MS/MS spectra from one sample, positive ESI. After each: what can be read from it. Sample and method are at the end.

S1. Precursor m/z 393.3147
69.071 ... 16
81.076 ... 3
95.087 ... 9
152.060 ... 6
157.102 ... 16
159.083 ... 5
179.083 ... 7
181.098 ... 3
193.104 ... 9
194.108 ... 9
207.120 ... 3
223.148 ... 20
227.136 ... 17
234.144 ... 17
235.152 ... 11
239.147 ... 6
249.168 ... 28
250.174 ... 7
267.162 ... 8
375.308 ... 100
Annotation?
Ion formula probably C28H41O+. A better scan would help confirm this. tR 8.9 min.

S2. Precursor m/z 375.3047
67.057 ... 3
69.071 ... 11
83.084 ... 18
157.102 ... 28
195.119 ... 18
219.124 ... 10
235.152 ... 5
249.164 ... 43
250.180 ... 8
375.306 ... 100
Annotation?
Ion formula probably C28H39+. This ion alone may not settle the call. Confidence 0.78. tR 8.9 min.
Peak assignments: 69.071 C5H9+ | 157.102 C12H13+ | 249.164 C19H21+ | 375.306 C28H39+ (precursor)

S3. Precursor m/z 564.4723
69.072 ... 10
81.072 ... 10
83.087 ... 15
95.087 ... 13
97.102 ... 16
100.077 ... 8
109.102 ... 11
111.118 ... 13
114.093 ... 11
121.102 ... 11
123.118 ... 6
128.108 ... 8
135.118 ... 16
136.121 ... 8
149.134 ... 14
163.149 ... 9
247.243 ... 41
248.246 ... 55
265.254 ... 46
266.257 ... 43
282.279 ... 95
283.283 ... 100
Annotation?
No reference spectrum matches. No confident formula. Small ions: 163.149 C12H19+, 149.134 C11H17+, 135.118 C10H15+, 123.118 C9H15+, 121.102 C9H13+, 114.093 C6H12NO+, 111.118 C8H15+, 109.102 C8H13+, 97.102 C7H13+, 95.087 C7H11+. tR 8.9 min.

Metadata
Source given for the study: unidentified soil organisms
MS platform: TripleTOF 5600
Material: soil
Method: positive mode, TripleTOF 5600
Title: Nitrogen deposition soil samples
